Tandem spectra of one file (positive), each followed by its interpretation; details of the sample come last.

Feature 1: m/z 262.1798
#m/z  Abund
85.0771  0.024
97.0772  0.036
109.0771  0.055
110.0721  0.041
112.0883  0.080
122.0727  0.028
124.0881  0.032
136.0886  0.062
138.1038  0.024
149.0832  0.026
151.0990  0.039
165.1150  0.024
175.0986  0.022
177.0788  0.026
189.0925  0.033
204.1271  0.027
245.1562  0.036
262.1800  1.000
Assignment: Best ion formula, uncertain: C16H24NO2+. (p = 0.81). Retention time: 442 s.
Fragment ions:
m/z 122.0727 C8H10O+•
m/z 136.0886 C9H12O+•
m/z 149.0832 C9H11NO+•
m/z 151.0990 C9H13NO+•
m/z 165.1150 C10H15NO+•
m/z 177.0788 C10H11NO2+•
m/z 189.0925 C12H13O2+ (loss of C4H11N)
m/z 262.1800 precursor

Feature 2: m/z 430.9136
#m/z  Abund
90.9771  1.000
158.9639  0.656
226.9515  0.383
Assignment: Probably not a sample metabolite as such: salt cluster ion, C6H6O12Na7+. (p = 0.84). Retention time: 442 s.

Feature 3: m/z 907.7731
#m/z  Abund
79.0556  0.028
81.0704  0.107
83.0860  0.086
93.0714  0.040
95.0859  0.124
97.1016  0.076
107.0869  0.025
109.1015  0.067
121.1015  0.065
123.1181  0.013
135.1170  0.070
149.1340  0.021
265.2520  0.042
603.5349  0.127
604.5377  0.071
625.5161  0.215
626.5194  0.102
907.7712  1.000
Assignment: Best ion formula, uncertain: C57H104NaO6+. Class: Glycerolipids. (p = 0.69). Retention time: 442 s.
Fragment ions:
m/z 81.0704 C6H9+
m/z 83.0860 C6H11+
m/z 95.0859 C7H11+
m/z 97.1016 C7H13+
m/z 109.1015 C8H13+
m/z 121.1015 C9H13+
m/z 123.1181 C9H15+
m/z 135.1170 C10H15+
m/z 265.2520 C16H34NaO+
m/z 907.7712 precursor

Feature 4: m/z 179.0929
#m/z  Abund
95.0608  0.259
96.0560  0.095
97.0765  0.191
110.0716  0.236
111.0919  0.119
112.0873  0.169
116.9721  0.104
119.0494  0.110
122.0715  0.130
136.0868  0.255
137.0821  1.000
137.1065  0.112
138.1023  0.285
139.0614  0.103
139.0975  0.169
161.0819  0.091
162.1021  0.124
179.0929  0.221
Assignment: Likely formula C8H10N4O ([M+H]+, ion C8H11N4O+). (p = 0.83). Retention time: 443 s.
Fragment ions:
m/z 95.0608 C5H7N2+ (loss of C3H4N2O)
m/z 96.0560 C4H6N3+ (loss of C4H5NO)
m/z 97.0765 C5H9N2+ (loss of C3H2N2O)
m/z 110.0716 C5H8N3+ (loss of C3H3NO)
m/z 111.0919 C6H11N2+ (loss of C2N2O)
m/z 112.0873 C5H10N3+ (loss of C3HNO)
m/z 122.0715 C6H8N3+ (loss of C2H3NO)
m/z 136.0868 C7H10N3+ (loss of HNCO)
m/z 137.0821 C6H9N4+ (loss of C2H2O)
m/z 139.0614 C5H7N4O+ (loss of C3H4)
m/z 161.0819 C8H9N4+ (loss of H2O)
m/z 179.0929 precursor

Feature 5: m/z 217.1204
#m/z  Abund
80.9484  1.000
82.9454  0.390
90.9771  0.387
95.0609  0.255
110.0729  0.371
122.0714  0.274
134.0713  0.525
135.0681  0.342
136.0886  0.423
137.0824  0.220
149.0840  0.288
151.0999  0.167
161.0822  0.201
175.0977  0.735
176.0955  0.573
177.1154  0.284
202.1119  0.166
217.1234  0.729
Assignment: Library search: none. No formula scored well. By mass alone: 161.0822 C8H9N4+, 137.0824 C6H9N4+, 134.0713 C7H8N3+, 122.0714 C6H8N3+, 95.0609 C5H7N2+. Retention time: 443 s.

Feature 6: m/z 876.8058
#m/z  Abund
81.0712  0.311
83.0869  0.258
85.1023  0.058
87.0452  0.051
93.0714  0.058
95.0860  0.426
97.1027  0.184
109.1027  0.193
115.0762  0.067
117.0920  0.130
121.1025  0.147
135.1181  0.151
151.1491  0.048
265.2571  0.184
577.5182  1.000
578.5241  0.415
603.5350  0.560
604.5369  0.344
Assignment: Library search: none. No formula scored well. By mass alone: 115.0762 C6H11O2+, 95.0860 C7H11+. Retention time: 444 s.

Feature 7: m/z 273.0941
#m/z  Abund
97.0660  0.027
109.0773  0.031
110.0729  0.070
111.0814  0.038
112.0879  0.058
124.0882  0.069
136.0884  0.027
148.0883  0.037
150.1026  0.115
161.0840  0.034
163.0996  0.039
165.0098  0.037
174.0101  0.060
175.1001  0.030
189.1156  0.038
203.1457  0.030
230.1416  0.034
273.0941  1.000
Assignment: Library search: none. No formula scored well. By mass alone: 150.1026 C8H12N3+. Retention time: 444 s.

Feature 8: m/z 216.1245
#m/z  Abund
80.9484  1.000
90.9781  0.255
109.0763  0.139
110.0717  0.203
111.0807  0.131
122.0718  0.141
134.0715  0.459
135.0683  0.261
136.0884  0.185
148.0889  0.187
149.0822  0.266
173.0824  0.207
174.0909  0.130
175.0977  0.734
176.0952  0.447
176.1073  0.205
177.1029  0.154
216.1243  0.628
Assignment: The ion is C11H14N5+. Another ion of the same compound would help confirm this. Retention time: 444 s.

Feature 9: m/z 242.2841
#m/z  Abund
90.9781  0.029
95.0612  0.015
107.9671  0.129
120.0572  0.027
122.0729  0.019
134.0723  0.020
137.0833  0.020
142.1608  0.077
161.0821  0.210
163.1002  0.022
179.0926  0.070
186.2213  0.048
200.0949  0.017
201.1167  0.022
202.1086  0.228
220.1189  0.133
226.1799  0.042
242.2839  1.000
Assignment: Best ion formula, uncertain: C16H36N+. Retention time: 445 s.

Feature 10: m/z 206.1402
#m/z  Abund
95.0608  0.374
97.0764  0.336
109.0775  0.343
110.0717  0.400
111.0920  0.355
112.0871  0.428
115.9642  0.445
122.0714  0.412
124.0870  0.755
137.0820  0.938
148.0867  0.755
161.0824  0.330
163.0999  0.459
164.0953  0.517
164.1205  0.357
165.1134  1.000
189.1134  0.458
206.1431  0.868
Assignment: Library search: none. No formula scored well. Neutral losses: NH3 to 189.1134, C2H7N to 161.0824. By mass alone: 161.0824 C8H9N4+, 124.0870 C6H10N3+, 122.0714 C6H8N3+, 112.0871 C5H10N3+, 111.0920 C6H11N2+, 110.0717 C5H8N3+, 97.0764 C5H9N2+, 95.0608 C5H7N2+. Retention time: 446 s.

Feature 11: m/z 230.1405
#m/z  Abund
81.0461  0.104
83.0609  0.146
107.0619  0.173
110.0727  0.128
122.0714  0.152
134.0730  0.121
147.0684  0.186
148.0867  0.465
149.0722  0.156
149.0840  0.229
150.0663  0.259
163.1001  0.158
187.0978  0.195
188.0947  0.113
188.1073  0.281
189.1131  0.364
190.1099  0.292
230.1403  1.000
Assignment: Best ion formula, uncertain: C12H16N5+. Another ion of the same compound would help confirm this. Retention time: 447 s.

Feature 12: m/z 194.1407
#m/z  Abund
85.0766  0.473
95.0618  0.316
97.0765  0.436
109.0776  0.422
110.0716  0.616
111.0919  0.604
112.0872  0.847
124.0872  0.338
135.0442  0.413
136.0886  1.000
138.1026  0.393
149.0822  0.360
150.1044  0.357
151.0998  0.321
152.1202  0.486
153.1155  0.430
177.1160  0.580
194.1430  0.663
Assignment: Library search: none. No formula scored well. By mass alone: 138.1026 C7H12N3+, 124.0872 C6H10N3+, 112.0872 C5H10N3+, 111.0919 C6H11N2+, 110.0716 C5H8N3+, 97.0765 C5H9N2+, 85.0766 C4H9N2+. Retention time: 447 s.

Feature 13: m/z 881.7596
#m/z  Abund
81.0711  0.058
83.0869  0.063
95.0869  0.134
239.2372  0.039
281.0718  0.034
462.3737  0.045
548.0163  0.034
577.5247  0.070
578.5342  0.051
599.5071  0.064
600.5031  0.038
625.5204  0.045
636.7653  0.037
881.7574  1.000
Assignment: The ion is C57H101O6+. Retention time: 447 s.

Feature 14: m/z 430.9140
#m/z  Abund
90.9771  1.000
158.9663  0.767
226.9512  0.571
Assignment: Probably not a sample metabolite as such: salt cluster ion, C6H6O12Na7+. (p = 0.84). Retention time: 447 s.

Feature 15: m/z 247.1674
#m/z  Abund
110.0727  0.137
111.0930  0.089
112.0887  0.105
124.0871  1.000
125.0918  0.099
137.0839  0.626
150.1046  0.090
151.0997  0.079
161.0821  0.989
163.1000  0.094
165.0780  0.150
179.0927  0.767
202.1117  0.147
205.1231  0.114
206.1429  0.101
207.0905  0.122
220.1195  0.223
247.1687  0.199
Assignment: Best ion formula, uncertain: C12H19N6+. Another ion of the same compound would help confirm this. Some main peaks are unassigned, so the spectrum may be mixed. Retention time: 448 s.

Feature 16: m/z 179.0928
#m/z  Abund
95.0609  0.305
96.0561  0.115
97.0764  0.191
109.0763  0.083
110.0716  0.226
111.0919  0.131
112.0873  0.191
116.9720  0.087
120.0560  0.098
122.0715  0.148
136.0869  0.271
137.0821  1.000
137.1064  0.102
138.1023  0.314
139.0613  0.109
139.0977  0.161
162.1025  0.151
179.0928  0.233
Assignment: Likely formula C8H10N4O ([M+H]+, ion C8H11N4O+). (p = 0.82). Retention time: 449 s.
Fragment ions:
m/z 95.0609 C5H7N2+ (loss of C3H4N2O)
m/z 96.0561 C4H6N3+ (loss of C4H5NO)
m/z 97.0764 C5H9N2+ (loss of C3H2N2O)
m/z 109.0763 C6H9N2+ (loss of C2H2N2O)
m/z 110.0716 C5H8N3+ (loss of C3H3NO)
m/z 111.0919 C6H11N2+ (loss of C2N2O)
m/z 112.0873 C5H10N3+ (loss of C3HNO)
m/z 120.0560 C6H6N3+ (loss of C2H5NO)
m/z 122.0715 C6H8N3+ (loss of C2H3NO)
m/z 136.0869 C7H10N3+ (loss of HNCO)
m/z 137.0821 C6H9N4+ (loss of C2H2O)
m/z 139.0613 C5H7N4O+ (loss of C3H4)
m/z 179.0928 precursor

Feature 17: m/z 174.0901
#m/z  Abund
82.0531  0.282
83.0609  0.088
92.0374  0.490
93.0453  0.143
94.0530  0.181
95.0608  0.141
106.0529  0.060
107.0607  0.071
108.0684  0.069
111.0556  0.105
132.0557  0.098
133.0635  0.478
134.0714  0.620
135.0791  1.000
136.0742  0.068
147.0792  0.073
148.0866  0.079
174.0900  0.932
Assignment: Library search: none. No formula scored well. By mass alone: 134.0714 C7H8N3+, 132.0557 C7H6N3+, 107.0607 C6H7N2+. Retention time: 449 s.

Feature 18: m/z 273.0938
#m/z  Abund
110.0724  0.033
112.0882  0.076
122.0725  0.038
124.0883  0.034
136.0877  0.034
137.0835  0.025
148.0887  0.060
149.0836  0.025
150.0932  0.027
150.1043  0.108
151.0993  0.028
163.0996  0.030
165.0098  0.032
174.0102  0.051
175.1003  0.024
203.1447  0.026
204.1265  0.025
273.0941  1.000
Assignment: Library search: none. No formula scored well. Retention time: 450 s.

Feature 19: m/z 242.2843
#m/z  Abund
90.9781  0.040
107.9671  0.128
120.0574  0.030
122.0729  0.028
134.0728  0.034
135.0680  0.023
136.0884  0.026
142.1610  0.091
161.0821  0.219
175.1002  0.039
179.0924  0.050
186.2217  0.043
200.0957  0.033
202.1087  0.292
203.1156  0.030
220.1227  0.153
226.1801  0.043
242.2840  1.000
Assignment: Best ion formula, uncertain: C16H36N+. Retention time: 451 s.

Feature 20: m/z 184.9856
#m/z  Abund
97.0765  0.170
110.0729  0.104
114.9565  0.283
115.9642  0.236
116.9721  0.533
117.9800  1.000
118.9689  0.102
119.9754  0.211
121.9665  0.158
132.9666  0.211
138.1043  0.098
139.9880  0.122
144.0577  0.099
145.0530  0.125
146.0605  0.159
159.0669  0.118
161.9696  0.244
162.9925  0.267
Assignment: Reads as inorganic or metal-containing ion. (p = 0.80). Retention time: 452 s.

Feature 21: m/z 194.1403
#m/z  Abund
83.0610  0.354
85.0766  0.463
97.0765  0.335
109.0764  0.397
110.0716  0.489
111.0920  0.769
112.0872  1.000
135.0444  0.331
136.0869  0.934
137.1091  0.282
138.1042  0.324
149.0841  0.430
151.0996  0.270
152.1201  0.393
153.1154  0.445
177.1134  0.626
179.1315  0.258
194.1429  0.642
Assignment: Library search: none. Ranked ion formulas (unconfirmed): C9H16N5+ (score 0.73, explains 54%). Top candidate: [M+H]+ of C9H15N5. Assuming C9H16N5+: fragment formulas: 136.0869 C7H10N3+, 112.0872 C5H10N3+, 111.0920 C6H11N2+, 110.0716 C5H8N3+, 109.0764 C6H9N2+, 97.0765 C5H9N2+, 85.0766 C4H9N2+, 83.0610 C4H7N2+. Neutral losses: NH3 to 177.1134, C2H7N to 149.0841. Retention time: 453 s.

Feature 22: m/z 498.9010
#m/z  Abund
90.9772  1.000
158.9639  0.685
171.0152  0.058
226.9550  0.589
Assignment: Probably not a sample metabolite as such: salt cluster ion, C7H3O10F6Na6+. (p = 0.96). Retention time: 453 s.

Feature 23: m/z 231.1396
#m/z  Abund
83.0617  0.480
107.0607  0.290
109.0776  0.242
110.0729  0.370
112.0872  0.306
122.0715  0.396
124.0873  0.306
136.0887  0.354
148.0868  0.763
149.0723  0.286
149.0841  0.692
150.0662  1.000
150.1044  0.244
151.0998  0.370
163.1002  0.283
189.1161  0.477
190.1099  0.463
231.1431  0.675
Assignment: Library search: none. No formula scored well. By mass alone: 124.0873 C6H10N3+, 112.0872 C5H10N3+. Retention time: 453 s.

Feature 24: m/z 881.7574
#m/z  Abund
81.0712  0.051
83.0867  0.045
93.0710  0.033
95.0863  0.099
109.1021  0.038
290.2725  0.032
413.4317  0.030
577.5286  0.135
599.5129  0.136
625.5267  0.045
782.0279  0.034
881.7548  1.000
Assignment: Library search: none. No formula scored well. By mass alone: 109.1021 C8H13+, 95.0863 C7H11+. Retention time: 453 s.

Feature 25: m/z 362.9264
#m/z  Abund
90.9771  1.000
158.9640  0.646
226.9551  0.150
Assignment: Probably not a sample metabolite as such: salt cluster ion, C5H5O10Na6+. (p = 0.94). Retention time: 454 s.

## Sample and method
Mass spectrometer: Q Exactive
Run type: blank
Study: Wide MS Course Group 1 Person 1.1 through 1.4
